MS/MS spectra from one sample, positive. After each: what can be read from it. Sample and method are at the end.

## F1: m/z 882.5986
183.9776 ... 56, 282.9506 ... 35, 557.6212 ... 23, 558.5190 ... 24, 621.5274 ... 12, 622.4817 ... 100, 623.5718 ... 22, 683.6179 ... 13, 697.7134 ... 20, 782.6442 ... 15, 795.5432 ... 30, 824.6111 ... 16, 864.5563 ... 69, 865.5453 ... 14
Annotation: Tentatively the lipid PC 44:10 (C52H84NO8P, [M+H]+). This scan alone may not settle the call. Retention time: 34.6 min.
Peak assignments: 622.4817: C40H64NO4+; 623.5718: C43H75O2+

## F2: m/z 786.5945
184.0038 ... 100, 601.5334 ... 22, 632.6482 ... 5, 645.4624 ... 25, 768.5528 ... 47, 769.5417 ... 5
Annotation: Tentative composition C44H85NO8P+. This scan alone may not settle the call. Retention time: 33.4 min.

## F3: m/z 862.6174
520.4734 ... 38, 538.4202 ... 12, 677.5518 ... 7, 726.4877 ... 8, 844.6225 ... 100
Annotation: Tentative composition C46H88NO13+. This scan alone may not settle the call. Retention time: 33.4 min.

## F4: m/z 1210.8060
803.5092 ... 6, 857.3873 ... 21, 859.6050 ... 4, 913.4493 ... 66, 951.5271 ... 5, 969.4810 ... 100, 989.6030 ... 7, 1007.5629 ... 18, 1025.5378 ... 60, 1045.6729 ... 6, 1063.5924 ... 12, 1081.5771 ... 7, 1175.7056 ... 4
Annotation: C61H109N11NaO12+; most likely C61H109N11O12 as [M+Na]+. No structure assigned. Much of the strong signal is not assigned to this ion. Retention time: 34.5 min.

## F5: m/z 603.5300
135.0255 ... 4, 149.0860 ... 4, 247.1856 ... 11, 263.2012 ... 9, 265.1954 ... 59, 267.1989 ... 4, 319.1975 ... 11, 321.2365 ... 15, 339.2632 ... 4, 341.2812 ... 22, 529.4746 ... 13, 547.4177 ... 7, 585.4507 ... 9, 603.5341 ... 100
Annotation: Composition C39H71O4+; not identified further. This scan alone may not settle the call. Retention time: 33.3 min.

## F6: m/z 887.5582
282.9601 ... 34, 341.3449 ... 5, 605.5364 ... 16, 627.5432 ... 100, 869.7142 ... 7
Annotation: Tentatively the lipid PI 38:4 (C47H83O13P, [M+H]+). This scan alone may not settle the call. Retention time: 34.1 min.
Peak assignments: 627.5432: C38H76O4P+

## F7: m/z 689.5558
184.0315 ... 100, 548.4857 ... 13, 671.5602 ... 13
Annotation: Tentative composition C38H78N2O6P+. This scan alone may not settle the call. Retention time: 34.3 min.

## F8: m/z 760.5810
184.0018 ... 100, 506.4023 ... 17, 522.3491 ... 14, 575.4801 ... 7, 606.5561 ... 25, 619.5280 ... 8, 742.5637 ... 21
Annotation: Composition C42H83NO8P+; not identified further. Retention time: 33.6 min.

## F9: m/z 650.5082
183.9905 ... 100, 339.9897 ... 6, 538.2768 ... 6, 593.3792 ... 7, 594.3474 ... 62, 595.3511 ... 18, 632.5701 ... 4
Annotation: Reads as inorganic or metal-containing ion. This scan alone may not settle the call. Retention time: 33.4 min.

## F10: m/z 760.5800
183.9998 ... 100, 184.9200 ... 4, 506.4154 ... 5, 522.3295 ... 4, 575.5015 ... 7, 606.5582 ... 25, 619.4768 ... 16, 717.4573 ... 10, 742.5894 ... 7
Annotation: Probably PC 34:1, C42H82NO8P, as [M+H]+. Retention time: 34.8 min.
Peak assignments: 183.9998: C3H7NO6P+; 575.5015: C37H67O4+

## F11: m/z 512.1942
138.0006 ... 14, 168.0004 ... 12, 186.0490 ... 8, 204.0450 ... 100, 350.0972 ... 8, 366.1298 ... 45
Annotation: Composition C20H34NO14+; not identified further. This scan alone may not settle the call. Retention time: 33.5 min.

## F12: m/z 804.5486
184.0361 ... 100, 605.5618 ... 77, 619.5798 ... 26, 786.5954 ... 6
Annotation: Tentatively the lipid PC 38:7 (C46H78NO8P, [M+H]+). Retention time: 33.7 min.
Peak assignments: 184.0361: C4H11NO5P+; 605.5618: C43H73O+; 619.5798: C44H75O+

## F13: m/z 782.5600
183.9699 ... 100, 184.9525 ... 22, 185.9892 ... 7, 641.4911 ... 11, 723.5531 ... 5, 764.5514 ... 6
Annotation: Composition C42H82NNaO8P+; not identified further. This ion alone may not settle the call. Retention time: 34.7 min.

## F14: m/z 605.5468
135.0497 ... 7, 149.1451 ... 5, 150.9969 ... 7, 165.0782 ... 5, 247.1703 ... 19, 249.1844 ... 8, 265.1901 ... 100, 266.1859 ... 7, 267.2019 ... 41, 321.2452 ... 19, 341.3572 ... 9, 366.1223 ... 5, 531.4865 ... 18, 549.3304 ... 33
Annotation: Composition C39H73O4+; not identified further. This scan alone may not settle the call. Retention time: 34.3 min.

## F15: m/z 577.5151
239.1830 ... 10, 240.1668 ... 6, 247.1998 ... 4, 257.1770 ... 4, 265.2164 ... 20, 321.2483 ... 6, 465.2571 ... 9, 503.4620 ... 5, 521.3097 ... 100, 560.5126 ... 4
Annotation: Tentative composition C37H69O4+. This scan alone may not settle the call. Much of the strong signal is not assigned to this ion. Retention time: 33.9 min.

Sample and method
Organism: Homo sapiens
Acquired on: LTQ Orbitrap Velos
Study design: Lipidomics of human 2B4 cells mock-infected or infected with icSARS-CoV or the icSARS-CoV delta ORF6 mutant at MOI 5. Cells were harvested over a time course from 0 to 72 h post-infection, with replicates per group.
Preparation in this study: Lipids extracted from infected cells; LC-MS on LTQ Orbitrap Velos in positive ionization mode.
Dose: MOI 5
Material: cells
Time: 72 h post-infection
Method: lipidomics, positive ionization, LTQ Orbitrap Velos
Strain: 2B4
Treatment: icSARS-CoV infection
Project: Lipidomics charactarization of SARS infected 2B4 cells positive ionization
